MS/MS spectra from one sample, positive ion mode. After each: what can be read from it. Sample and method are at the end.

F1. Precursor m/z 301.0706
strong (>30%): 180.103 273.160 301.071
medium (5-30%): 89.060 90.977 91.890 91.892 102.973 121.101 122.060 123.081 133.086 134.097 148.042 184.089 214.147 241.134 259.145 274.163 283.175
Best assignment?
Fragments with one fitting formula: 133.086 C6H13O3+, 122.060 C7H8NO+, 89.060 C4H9O2+. No formula scored well. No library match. RT = 232 s

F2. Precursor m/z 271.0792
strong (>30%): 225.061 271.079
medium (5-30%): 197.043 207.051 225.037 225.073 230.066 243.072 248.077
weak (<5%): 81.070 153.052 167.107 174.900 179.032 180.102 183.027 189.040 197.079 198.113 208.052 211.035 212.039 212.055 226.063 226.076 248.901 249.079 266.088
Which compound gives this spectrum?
Composition C10H16NaO7+; not identified further. This ion alone may not settle the call. RT = 160 s

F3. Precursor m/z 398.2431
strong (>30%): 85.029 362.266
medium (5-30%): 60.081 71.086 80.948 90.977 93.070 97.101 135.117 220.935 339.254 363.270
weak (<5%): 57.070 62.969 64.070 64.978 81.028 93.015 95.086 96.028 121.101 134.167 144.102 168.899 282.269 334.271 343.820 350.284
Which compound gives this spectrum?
Precursor loses HCl to 362.266. Fragments with one fitting formula: 135.117 C10H15+, 97.101 C7H13+, 93.070 C7H9+, 85.029 C4H5O2+, 71.086 C5H11+, 60.081 C3H10N+. No formula scored well. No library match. RT = 304 s

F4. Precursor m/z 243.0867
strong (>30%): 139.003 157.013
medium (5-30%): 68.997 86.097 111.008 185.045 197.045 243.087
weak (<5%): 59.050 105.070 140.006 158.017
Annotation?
Precursor loses C2H6O to 197.045. Fragments with one fitting formula: 157.013 C6H5O5+, 111.008 C5H3O3+. No formula scored well. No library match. RT = 130 s

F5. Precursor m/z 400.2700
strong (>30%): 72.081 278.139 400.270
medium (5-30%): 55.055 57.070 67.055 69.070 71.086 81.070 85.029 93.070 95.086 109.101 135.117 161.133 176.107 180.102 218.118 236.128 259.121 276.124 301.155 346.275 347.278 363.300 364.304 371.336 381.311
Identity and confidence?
Ion formula probably C21H38NO6+. RT = 215 s

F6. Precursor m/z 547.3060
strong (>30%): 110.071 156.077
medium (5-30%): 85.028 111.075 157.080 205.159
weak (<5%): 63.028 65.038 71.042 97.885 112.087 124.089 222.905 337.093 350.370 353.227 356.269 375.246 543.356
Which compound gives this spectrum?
Fragments with one fitting formula: 156.077 C6H10N3O2+, 110.071 C5H8N3+, 85.028 C4H5O2+. No formula scored well. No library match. RT = 209 s

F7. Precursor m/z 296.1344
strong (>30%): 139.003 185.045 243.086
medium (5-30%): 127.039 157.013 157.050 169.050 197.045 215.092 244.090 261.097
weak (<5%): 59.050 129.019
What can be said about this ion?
Precursor loses H2O + NH3 to 261.097. No formula scored well. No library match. RT = 130 s

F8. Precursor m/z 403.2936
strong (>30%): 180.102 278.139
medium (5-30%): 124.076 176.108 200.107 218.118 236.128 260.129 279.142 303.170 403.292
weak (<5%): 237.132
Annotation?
Composition C22H40N2NaO3+; not identified further. This ion alone may not settle the call. Some main peaks are unassigned, so the spectrum may be mixed. RT = 217 s

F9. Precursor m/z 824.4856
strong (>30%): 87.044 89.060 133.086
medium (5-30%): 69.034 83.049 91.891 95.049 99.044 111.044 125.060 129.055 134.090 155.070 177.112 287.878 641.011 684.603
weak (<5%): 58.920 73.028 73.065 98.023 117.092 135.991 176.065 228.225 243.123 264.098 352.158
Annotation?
Ion formula probably C36H74NO19+. RT = 178 s.
Candidates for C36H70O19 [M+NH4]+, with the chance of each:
- 0.09 OCCOCCOCCOCCOCCOCCOCCOCCOC1COC2C(OCCOCCOCCOCCOCCOCCOCCO)COC12 (in silico)
- 0.03 OCCOCCOCCOCCOCCOCCOCCOCCOCCOC1COC2C(OCCOCCOCCOCCOCCOCCO)COC12 (in silico)
- 0.88 other
Annotated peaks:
- 243.123 C12H19O5+
- 177.112 C8H17O4+
- 155.070 C8H11O3+
- 133.086 C6H13O3+
- 129.055 C6H9O3+
- 125.060 C7H9O2+
- 117.092 C6H13O2+
- 111.044 C6H7O2+
- 99.044 C5H7O2+
- 95.049 C6H7O+
- 89.060 C4H9O2+
- 87.044 C4H7O2+
- 83.049 C5H7O+
- 73.065 C4H9O+
- 69.034 C4H5O+

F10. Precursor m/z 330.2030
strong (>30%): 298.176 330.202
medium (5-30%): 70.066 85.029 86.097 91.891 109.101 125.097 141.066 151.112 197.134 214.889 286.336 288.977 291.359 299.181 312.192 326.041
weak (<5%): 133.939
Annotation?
Ion formula probably C15H28N3O5+. A better scan would help confirm this. RT = 160 s.
Annotated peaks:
- 330.202 precursor
- 312.192 C15H26N3O4+ (H2O lost)
- 298.176 C14H24N3O4+ (CH4O lost)
- 151.112 C10H15O+ (C5H13N3O4 lost)
- 141.066 C6H9N2O2+ (C9H19NO3 lost)
- 125.097 C8H13O+
- 109.101 C8H13+
- 86.097 C5H12N+
- 85.029 C4H5O2+
- 70.066 C4H8N+

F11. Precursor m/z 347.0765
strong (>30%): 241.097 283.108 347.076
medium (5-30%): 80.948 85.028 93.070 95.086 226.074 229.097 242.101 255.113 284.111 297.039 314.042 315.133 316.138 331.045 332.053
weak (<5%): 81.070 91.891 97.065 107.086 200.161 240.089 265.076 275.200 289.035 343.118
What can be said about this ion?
Ion C17H15O8+, likely [M+H]+ of C17H14O8; structure open. RT = 218 s

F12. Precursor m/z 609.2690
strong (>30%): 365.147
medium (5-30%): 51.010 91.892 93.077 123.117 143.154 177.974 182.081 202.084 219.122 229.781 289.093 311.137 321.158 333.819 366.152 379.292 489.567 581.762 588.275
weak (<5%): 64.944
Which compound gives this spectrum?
Fragments with one fitting formula: 143.154 C8H19N2+, 123.117 C9H15+. No formula scored well. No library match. RT = 207 s

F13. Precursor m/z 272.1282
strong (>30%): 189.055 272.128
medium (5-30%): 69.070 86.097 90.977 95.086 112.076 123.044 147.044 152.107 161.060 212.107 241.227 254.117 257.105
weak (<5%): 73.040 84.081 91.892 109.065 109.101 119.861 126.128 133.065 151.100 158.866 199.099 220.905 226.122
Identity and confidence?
Ion C16H18NO3+, likely [M+H]+ of C16H17NO3; structure open. RT = 225 s.
Candidates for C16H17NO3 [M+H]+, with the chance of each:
- 0.19 O=C(C=CC=Cc1ccc(O)c(O)c1)N1C=CCCC1 (in silico)
- 0.03 O=C(C=CC1OC1c1ccc(O)cc1)N1C=CCCC1 (in silico)
- 0.78 other
Annotated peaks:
- 272.128 precursor
- 257.105 C15H15NO3+•
- 254.117 C16H16NO2+ (H2O lost)
- 226.122 C15H16NO+ (CH2O2 lost)
- 212.107 C14H14NO+ (C2H4O2 lost)
- 189.055 C11H9O3+ (C5H9N lost)
- 161.060 C10H9O2+ (C6H9NO lost)
- 152.107 C9H14NO+ (C7H4O2 lost)
- 147.044 C9H7O2+ (C7H11NO lost)
- 133.065 C9H9O+ (C7H9NO2 lost)
- 123.044 C7H7O2+ (C9H11NO lost)
- 112.076 C6H10NO+ (C10H8O2 lost)
- 109.101 C8H13+ (C8H5NO3 lost)
- 109.065 C7H9O+ (C9H9NO2 lost)
- 95.086 C7H11+ (C9H7NO3 lost)
- 86.097 C5H12N+ (C11H6O3 lost)
- 84.081 C5H10N+ (C11H8O3 lost)
- 69.070 C5H9+

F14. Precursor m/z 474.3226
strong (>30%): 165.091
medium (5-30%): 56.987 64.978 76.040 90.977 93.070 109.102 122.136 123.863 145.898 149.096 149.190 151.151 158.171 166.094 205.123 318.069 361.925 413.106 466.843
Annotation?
Ion formula probably C28H44NO5+. RT = 320 s.
Annotated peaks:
- 205.123 C13H17O2+
- 165.091 C10H13O2+
- 149.096 C10H13O+
- 109.102 C8H13+
- 93.070 C7H9+
- 76.040 C2H6NO2+

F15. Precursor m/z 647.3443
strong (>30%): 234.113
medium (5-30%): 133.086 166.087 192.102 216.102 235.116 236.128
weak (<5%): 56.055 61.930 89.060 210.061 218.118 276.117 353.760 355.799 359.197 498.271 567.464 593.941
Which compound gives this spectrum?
Fragments with one fitting formula: 166.087 C9H12NO2+, 133.086 C6H13O3+. No formula scored well. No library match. RT = 250 s

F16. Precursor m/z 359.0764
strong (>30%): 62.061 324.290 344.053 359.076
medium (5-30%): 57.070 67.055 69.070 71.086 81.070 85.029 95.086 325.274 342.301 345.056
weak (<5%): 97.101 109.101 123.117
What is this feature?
Ion formula probably C18H15O8+. This spectrum alone may not be enough to confirm it. Some main peaks are unassigned, so the spectrum may be mixed. RT = 271 s

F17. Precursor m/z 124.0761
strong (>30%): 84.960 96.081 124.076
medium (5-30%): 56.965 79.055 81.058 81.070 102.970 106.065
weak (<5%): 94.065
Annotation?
Composition C7H10NO+; not identified further. RT = 133 s

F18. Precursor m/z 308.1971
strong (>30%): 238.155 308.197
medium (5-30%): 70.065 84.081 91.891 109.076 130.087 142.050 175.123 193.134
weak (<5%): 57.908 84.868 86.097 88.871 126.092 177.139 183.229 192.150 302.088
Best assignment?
Ion formula probably C16H26N3O3+. This ion alone may not settle the call. RT = 140 s.
Annotated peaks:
- 308.197 precursor
- 238.155 C12H20N3O2+ (C4H6O lost)
- 193.134 C11H17N2O+ (C5H9NO2 lost)
- 192.150 C11H18N3+ (C5H8O3 lost)
- 177.139 C11H17N2+ (C5H9NO3 lost)
- 175.123 C11H15N2+ (C5H11NO3 lost)
- 142.050 C6H8NO3+ (C10H18N2 lost)
- 130.087 C6H12NO2+ (C10H14N2O lost)
- 126.092 C7H12NO+ (C9H14N2O2 lost)
- 109.076 C6H9N2+ (C10H17NO3 lost)
- 86.097 C5H12N+
- 84.081 C5H10N+
- 70.065 C4H8N+

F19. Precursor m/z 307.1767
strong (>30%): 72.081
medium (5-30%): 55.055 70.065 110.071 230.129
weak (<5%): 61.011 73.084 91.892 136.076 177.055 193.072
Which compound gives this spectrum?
Ion C15H23N4O3+, likely [M+H]+ of C15H22N4O3; structure open. RT = 144 s.
Annotated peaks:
- 230.129 C13H16N3O+ (C2H7NO2 lost)
- 193.072 C8H9N4O2+ (C7H14O lost)
- 177.055 C10H9O3+ (C5H14N4 lost)
- 110.071 C5H8N3+ (C10H15NO3 lost)
- 72.081 C4H10N+
- 70.065 C4H8N+
- 55.055 C4H7+

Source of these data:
Source: Homo sapiens
Mass spectrometer: Q Exactive
Preparation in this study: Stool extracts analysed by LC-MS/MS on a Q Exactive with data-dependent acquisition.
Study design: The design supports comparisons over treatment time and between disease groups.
Clinical group: Crohn's disease
Time: week 4
Material: feces
Project: Untargeted Metabolomics Samples UCSD
Tags: untargeted metabolomics, LCMS
